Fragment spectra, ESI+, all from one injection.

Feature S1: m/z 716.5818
419.3146	9999 "C26H43O4+"
599.5026	8881 "C39H67O4+"
575.5022	7382 "C37H67O4+"
83.0496	6103 "C5H7O+"
421.3304	2588 "C26H45O4+"
417.2976	2289
95.0858	2015 "C7H11+"
81.0704	1456 "C6H9+"
109.1013	1127 "C8H13+"
121.1012	781 "C9H13+"
97.1016	696 "C7H13+"
263.2365	677 "C18H31O+"
123.1165	636 "C9H15+"
135.1167	634 "C10H15+"
93.0700	609 "C7H9+"
83.0857	554 "C6H11+"
397.3297	487
161.1319	475 "C12H17+"
149.1321	467 "C11H17+"
339.2876	414
107.0852	404 "C8H11+"
261.2201	397
133.1012	390
163.1474	386
133.0854	369
147.1158	357
313.2734	348
419.3807	345
175.1485	316
91.0545	313
337.2725	310
119.0854	296
79.0544	295
105.0698	292
89.0600	290
137.1317	282
Call: Tentative composition C44H78NO6+. Eluted at 12.1 min. Energy setting: 25.

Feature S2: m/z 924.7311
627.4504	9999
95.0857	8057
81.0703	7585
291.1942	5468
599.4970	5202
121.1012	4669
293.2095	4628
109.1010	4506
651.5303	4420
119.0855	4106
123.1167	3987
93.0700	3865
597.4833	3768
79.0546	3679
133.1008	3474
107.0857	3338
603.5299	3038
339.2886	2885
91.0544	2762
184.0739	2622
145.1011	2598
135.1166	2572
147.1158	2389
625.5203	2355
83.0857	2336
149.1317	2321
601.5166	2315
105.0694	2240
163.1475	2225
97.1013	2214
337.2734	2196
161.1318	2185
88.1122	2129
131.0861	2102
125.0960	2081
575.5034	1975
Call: Low-mass fragments fit 145.1011 C11H13+, 135.1166 C10H15+, 133.1008 C10H13+, 131.0861 C10H11+, 123.1167 C9H15+, 121.1012 C9H13+, 119.0855 C9H11+, 109.1010 C8H13+, 107.0857 C8H11+, 105.0694 C8H9+, 97.1013 C7H13+, 95.0857 C7H11+, 93.0700 C7H9+, 91.0544 C7H7+, 88.1122 C5H14N+, 83.0857 C6H11+, 81.0703 C6H9+, 79.0546 C6H7+. Eluted at 12.1 min. Energy setting: 25.

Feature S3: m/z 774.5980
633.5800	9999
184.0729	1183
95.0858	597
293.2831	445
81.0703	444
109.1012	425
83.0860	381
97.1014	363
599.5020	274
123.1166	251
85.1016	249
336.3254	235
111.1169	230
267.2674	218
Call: Ion formula C43H85NO8P+; adduct and structure open. Eluted at 12.2 min. Energy setting: 25.

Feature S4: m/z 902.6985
184.0730	9999 "C5H15NO4P+"
603.5337	958 "C39H71O4+"
902.7034	886 "C54H97NO7P+ precursor"
86.0968	417 "C5H12N+"
605.5546	215
601.5179	211
Call: Probably PC O-46:7, C54H96NO7P, as [M+H]+. Eluted at 12.3 min. Energy setting: 25.

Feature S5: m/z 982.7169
982.7148	9999 "C53H101NNaO13+ precursor"
88.1125	214 "C5H14N+"
102.1280	205 "C6H16N+"
301.2266	146
684.3497	91
105.0704	58 "C8H9+"
820.6754	57
116.0530	54
95.0858	50 "C7H11+"
Call: Probably Hex2Cer 41:1;O2, C53H101NO13, as [M+Na]+. Another ion of the same compound would help confirm this. Eluted at 12.5 min. Energy setting: 25.

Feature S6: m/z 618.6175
600.6070	9999 "C41H78NO+ (loss of H2O)"
264.2680	5183 "C18H34N+"
378.3720	2819
95.0858	1008 "C7H11+"
81.0702	943 "C6H9+"
83.0859	927 "C6H11+"
121.1011	902 "C9H13+"
282.2788	792 "C18H36NO+"
97.1015	791 "C7H13+"
135.1169	721 "C10H15+"
109.1014	585 "C8H13+"
301.2265	496
354.3718	480
250.2534	436 "C17H32N+"
252.2685	434 "C17H34N+"
93.0702	418 "C7H9+"
123.1169	330
79.0547	311
111.1169	306
107.0858	214
Call: Tentative composition C41H80NO2+. The call may need more than this one scan. Eluted at 12.6 min. Energy setting: 25.

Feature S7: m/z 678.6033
149.0958	9999 "C10H13O+"
131.0856	2334 "C10H11+"
107.0860	1544 "C8H11+"
643.5617	1246
365.3047	1097 "C23H41O3+"
353.3055	1055 "C22H41O3+"
301.2386	827 "C17H33O4+"
95.0857	705 "C7H11+"
356.3230	582
93.0703	532 "C7H9+"
405.3363	512 "C26H45O3+"
121.1012	465 "C9H13+"
81.0704	449 "C6H9+"
184.0719	419
91.0537	407 "C7H7+"
355.3228	384
339.2881	369
110.9481	348
537.4962	335
344.7428	327
109.1016	320
400.1070	299
345.9344	292
200.9673	289
246.1918	288
97.1015	277
291.0097	275
Call: Tentative composition C42H80NO5+. Eluted at 12.6 min. Energy setting: 25.

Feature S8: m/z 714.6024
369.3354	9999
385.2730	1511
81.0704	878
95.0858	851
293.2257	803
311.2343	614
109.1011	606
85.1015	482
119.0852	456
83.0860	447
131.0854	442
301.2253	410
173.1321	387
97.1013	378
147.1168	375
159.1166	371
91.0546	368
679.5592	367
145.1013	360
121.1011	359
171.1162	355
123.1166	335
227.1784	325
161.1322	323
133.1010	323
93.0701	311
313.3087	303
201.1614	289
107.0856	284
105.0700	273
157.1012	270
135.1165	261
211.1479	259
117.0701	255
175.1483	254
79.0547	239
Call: Ion formula C45H80NO5+; adduct and structure open. Eluted at 12.7 min. Energy setting: 25.

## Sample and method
Species: Mus musculus
Mass spectrometer: Thermo Q Exactive Plus Orbitrap
Run details: method: positive mode, reversed phase C18; time: 3 h NAC; material: liver; treatment: 24 h fasting then N-acetylcysteine; genotype: wild type
Project: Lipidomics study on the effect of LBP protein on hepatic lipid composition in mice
